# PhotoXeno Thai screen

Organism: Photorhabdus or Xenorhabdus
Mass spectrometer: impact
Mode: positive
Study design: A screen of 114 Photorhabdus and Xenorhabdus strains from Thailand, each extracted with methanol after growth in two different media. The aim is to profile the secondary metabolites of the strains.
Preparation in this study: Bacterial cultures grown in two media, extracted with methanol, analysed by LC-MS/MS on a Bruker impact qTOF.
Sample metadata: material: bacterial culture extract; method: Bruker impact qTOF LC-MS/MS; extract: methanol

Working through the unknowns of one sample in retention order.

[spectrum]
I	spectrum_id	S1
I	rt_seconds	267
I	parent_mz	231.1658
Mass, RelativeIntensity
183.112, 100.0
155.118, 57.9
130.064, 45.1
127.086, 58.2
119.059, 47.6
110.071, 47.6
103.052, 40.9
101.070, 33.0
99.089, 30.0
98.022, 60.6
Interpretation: Not annotated.

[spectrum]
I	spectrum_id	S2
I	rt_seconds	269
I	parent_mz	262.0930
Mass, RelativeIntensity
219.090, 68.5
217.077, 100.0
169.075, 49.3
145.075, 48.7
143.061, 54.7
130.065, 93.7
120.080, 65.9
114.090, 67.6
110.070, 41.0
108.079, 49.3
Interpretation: Unknown.

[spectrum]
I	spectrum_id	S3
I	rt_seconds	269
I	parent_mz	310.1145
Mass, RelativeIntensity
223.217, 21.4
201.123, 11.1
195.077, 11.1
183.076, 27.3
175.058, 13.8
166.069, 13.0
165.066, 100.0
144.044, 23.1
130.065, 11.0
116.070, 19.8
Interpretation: Low-mass fragments fit 116.070 C5H10NO2+.

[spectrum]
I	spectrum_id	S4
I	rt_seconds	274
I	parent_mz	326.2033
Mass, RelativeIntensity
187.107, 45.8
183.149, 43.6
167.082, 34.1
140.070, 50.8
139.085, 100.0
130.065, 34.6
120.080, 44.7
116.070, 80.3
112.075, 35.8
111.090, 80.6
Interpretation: C16H28N3O4+; most likely C16H27N3O4 as [M+H]+. No structure assigned. This scan alone may not settle the call.

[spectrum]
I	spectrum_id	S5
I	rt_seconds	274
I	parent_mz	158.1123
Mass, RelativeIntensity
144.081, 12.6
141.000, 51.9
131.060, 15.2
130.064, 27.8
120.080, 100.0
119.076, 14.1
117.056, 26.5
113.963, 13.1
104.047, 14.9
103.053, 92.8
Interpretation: Unknown.

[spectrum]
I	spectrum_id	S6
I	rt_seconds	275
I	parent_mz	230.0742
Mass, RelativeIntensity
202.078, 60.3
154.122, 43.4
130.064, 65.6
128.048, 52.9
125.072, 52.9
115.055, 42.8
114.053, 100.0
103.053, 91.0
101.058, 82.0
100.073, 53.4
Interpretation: Not annotated.

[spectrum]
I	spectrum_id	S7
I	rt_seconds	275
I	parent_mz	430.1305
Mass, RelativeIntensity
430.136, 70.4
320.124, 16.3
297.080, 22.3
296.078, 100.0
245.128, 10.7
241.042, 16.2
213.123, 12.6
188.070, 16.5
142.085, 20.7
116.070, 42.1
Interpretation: Tentatively O=c1[nH]c(=O)c2nc(-c3c[nH]c4ccccc34)c(=O)n(CC(O)C(O)C(O)CO)c2[nH]1 (C19H19N5O7, [M+H]+). This scan alone may not settle the call.
Structure candidates for C19H19N5O7 [M+H]+, most likely first: O=c1[nH]c(=O)c2nc(-c3c[nH]c4ccccc34)c(=O)n(CC(O)C(O)C(O)CO)c2[nH]1 (0.65); not listed (0.35)

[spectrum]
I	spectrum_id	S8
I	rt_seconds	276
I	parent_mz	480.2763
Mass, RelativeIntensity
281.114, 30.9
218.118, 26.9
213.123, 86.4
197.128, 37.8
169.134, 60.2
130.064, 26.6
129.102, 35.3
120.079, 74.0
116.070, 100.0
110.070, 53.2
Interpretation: Ion formula probably C23H38N5O6+. This scan alone may not settle the call.
Structure candidates for C23H37N5O6 [M+H]+, most likely first: CCC(C)C(NC(=O)C1CCCN1C(=O)CNC(=O)C1CCCN1)C(=O)N1CCCC1C(=O)O (0.22); CC(C)CC(NC(=O)C1CCCN1C(=O)CNC(=O)C1CCCN1)C(=O)N1CCCC1C(=O)O (in silico) (0.03); not listed (0.75)

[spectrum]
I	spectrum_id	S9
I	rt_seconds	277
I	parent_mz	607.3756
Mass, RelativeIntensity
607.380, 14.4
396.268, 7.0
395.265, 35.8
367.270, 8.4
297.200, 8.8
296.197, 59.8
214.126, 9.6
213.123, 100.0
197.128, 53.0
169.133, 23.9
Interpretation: [M+H]+ of C30H50N6O7; a weak lead is CC(C)C(NC(=O)C1CCCN1)C(=O)NC(C(=O)NC(C(=O)N1CCCC1C(=O)N1CCCC1C(=O)O)C(C)C)C(C)C or something close to it.
Structure candidates for C30H50N6O7 [M+H]+, most likely first: CC(C)C(NC(=O)C1CCCN1)C(=O)NC(C(=O)NC(C(=O)N1CCCC1C(=O)N1CCCC1C(=O)O)C(C)C)C(C)C (0.65); CC(C)C(N)C(=O)N1CCCC1C(=O)NC(C(=O)NC(C(=O)N1CCCC1C(=O)N1CCCC1C(=O)O)C(C)C)C(C)C (in silico) (0.04); not listed (0.31)

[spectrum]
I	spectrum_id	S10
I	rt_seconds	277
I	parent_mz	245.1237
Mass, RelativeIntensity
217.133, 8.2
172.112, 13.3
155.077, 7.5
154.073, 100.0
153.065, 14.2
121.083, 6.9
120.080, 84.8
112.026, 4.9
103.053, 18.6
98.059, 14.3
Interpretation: [M+H]+ of C14H16N2O2; probably cyclo(L-Phe-D-Pro), O=C1NC(Cc2ccccc2)C(=O)N2CCCC12 or a near isomer.
Structure candidates for C14H16N2O2 [M+H]+, most likely first: cyclo(L-Phe-D-Pro), O=C1NC(Cc2ccccc2)C(=O)N2CCCC12 (0.84); not listed (0.16)

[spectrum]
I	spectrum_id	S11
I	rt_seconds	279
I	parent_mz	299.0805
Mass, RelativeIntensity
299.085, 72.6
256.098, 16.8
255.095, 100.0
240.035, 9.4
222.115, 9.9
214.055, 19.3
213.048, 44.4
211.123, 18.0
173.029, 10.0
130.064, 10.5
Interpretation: Ion formula probably C16H15N2O2S+.

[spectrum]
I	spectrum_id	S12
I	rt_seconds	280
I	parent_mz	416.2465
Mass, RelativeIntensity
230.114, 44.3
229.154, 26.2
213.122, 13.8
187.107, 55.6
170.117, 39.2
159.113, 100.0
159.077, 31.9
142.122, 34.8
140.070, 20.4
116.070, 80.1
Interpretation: Low-mass fragments fit 116.070 C5H10NO2+.

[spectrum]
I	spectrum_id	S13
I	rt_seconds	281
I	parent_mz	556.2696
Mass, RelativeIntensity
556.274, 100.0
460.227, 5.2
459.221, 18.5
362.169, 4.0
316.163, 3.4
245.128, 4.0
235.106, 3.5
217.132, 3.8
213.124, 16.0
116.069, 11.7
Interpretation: C26H39N5NaO7+; most likely C26H39N5O7 as [M+Na]+. No structure assigned.

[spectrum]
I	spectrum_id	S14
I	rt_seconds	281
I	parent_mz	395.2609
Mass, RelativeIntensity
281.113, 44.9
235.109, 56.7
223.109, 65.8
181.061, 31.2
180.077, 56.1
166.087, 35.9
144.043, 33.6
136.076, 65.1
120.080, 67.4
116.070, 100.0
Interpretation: Low-mass fragments fit 116.070 C5H10NO2+.

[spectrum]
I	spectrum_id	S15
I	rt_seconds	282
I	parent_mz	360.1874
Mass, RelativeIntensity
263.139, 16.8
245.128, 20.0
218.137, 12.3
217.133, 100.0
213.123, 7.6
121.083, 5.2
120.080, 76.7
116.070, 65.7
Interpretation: [M+H]+ of C19H25N3O4; a weak lead is Pro-Phe-Pro, O=C(NC(Cc1ccccc1)C(=O)N1CCCC1C(=O)O)C1CCCN1 or something close to it.
Structure candidates for C19H25N3O4 [M+H]+, most likely first: Pro-Phe-Pro, O=C(NC(Cc1ccccc1)C(=O)N1CCCC1C(=O)O)C1CCCN1 (0.58); Phe-Pro-Pro, NC(Cc1ccccc1)C(=O)N1CCCC1C(=O)N1CCCC1C(=O)O (0.08); not listed (0.34)
